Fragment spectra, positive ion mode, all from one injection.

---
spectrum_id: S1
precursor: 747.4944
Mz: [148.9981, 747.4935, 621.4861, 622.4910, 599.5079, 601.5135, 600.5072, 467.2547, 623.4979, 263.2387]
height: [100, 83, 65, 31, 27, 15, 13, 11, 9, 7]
ion: ["C2H7NaO4P+", "C41H73NaO8P+ precursor", null, null, "C39H67O4+ (loss of C2H6NaO4P)", null, null, null, null, "C18H31O+"]
-> [M+Na]+ of C41H73O8P; a weak lead is CCCCCC=CCC=CCCCCCCCC(=O)OCC(COP(=O)(O)OCC)OC(=O)CCCCCCCC=CCC=CCCCCC or something close to it. Likely class: Glycerophospholipids. RT = 8.6 min.
Ranked candidates for C41H73O8P [M+Na]+: 52% CCCCCC=CCC=CCCCCCCCC(=O)OCC(COP(=O)(O)OCC)OC(=O)CCCCCCCC=CCC=CCCCCC; 7% CCCC=CCC=CCCCCCCCC(=O)OCC(COP(=O)(O)OCC)OC(=O)CCCCCCCCCC=CCC=CCCCCC; 3% CCCCC=CCC=CCCCCCCCC(=O)OCC(COP(=O)(O)OCC)OC(=O)CCCCCCCC=CCC=CCCCCCC; 38% none of these

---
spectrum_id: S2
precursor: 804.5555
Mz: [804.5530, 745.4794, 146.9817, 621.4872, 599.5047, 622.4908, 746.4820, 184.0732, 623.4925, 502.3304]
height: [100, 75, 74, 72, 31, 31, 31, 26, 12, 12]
ion: ["C44H80NNaO8P+ precursor", "C41H71NaO8P+ (loss of C3H9N)", "C2H5NaO4P+", null, null, null, null, null, null, null]
-> Ion C44H80NNaO8P+, likely [M+Na]+ of C44H80NO8P; structure open. RT = 8.6 min

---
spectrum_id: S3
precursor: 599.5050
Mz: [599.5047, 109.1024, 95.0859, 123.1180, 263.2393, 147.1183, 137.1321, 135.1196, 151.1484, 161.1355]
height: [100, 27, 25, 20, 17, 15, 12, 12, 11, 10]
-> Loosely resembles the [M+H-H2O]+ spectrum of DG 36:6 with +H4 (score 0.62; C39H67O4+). Low-mass fragments fit 151.1484 C11H19+, 123.1180 C9H15+, 109.1024 C8H13+, 95.0859 C7H11+. RT = 8.6 min

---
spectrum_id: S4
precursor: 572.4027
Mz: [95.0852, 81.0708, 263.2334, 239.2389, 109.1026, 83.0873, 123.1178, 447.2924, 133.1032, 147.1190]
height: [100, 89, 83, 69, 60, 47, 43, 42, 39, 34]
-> Low-mass fragments fit 123.1178 C9H15+, 95.0852 C7H11+, 81.0708 C6H9+. RT = 8.7 min

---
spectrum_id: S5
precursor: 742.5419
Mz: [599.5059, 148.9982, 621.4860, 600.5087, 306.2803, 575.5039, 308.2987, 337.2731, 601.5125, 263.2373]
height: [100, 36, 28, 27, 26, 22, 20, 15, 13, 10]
ion: ["C39H67O4+ (loss of C2H10NO4P)", null, "C34H70O7P+ (loss of C7H7NO)", null, "C20H36NO+", "C37H67O4+ (loss of C4H10NO4P)", null, "C21H37O3+", null, "C18H31O+"]
-> Ion formula probably C41H77NO8P+. RT = 8.8 min

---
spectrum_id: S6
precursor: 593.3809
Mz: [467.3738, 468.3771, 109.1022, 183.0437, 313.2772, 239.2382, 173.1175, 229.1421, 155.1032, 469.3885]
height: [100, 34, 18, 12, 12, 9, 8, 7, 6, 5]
ion: ["C28H51O5+ (loss of C2H7O4P)", null, "C8H13+", "C12H7O2+", null, "C16H31O+", "C9H17O3+", null, null, "C28H53O5+ (loss of C2H5O4P)"]
-> Ion C30H58O9P+, likely [M+H]+ of C30H57O9P; structure open. RT = 9.1 min.
Ranked candidates for C30H57O9P [M+H]+: 20% CCCCCCCCCCCCCCCC(=O)OCC(COP(=O)(O)OCC)OC(=O)CCCCCCCC=O (in silico); 80% none of these

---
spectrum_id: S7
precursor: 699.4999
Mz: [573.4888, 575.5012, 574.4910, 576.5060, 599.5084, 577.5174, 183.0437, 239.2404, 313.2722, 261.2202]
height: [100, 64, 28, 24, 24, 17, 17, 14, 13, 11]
ion: ["C37H65O4+ (loss of C2H7O4P)", "C37H67O4+ (loss of C2H5O4P)", null, null, "C39H67O4+ (loss of H5O4P)", "C37H69O4+ (loss of C2H3O4P)", "C12H7O2+", null, "C19H37O3+", "C18H29O+"]
-> [M+H]+ of C39H71O8P; a weak lead is CCC=CCC=CCC=CCCCCCCCC(=O)OC(COC(=O)CCCCCCCCCCCCCCC)COP(=O)(O)OCC or something close to it. Likely class: Glycerophospholipids. RT = 9.1 min.
Ranked candidates for C39H71O8P [M+H]+: 53% CCC=CCC=CCC=CCCCCCCCC(=O)OC(COC(=O)CCCCCCCCCCCCCCC)COP(=O)(O)OCC; 47% none of these

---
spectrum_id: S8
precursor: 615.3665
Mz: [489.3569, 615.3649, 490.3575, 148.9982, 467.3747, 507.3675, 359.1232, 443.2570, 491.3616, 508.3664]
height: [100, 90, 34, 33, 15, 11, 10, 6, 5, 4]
ion: ["C28H50NaO5+ (loss of C2H7O4P)", "C30H57NaO9P+ precursor", null, "C2H7NaO4P+", null, null, "C14H25NaO7P+", null, null, null]
-> Ion C30H57NaO9P+, likely [M+Na]+ of C30H57O9P; structure open. RT = 9.1 min.
Ranked candidates for C30H57O9P [M+Na]+: 20% CCCCCCCCCCCCCCCC(=O)OCC(COP(=O)(O)OCC)OC(=O)CCCCCCCC=O (in silico); 80% none of these

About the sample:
Source given for the study: food metagenome
MS platform: maXis
Preparation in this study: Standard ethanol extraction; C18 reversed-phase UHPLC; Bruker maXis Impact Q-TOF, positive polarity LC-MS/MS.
Study design: Untargeted metabolomics survey of many fruits, vegetables and herbs as part of the Global FoodOmics project. Each food item is extracted with ethanol and profiled by LC-MS/MS, with solvent blanks between samples.
Material: small red bell pepper with peel
Extract: ethanol
Method: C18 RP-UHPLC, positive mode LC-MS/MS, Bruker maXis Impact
Title: GFOP - Food - Plate2 fruit vegetable
MassIVE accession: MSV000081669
